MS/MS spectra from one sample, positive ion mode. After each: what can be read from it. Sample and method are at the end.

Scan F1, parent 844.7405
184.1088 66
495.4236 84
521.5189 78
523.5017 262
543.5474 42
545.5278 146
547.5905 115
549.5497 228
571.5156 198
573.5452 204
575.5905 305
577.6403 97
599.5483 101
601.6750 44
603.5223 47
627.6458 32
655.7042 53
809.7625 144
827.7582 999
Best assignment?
Tentative composition C53H98NO6+. Much of the strong signal is not assigned to this ion. Retention time: 68.8 min.

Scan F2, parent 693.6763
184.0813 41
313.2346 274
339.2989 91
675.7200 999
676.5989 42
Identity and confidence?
Tentative composition C45H89O4+. This scan alone may not settle the call. Much of the strong signal is not assigned to this ion. Retention time: 68.7 min.

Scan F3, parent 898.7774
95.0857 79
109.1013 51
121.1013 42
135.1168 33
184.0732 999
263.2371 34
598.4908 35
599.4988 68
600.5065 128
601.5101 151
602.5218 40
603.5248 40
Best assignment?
By mass alone: 109.1013 C8H13+, 95.0857 C7H11+. Formula: undetermined. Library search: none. Retention time: 68.7 min.

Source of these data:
Species: Homo sapiens
Mass spectrometer: LTQ Orbitrap Velos
Study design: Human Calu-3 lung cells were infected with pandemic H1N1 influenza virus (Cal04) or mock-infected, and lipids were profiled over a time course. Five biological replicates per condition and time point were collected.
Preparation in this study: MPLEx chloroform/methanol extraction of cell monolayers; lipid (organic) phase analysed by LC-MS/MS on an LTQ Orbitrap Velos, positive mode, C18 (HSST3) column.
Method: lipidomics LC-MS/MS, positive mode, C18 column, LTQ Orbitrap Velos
Strain: Calu-3
Extract: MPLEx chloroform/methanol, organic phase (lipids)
Treatment: pandemic H1N1 influenza virus (Cal04)
Time: 12 h
Material: cultured lung cells, lipid extract
Title: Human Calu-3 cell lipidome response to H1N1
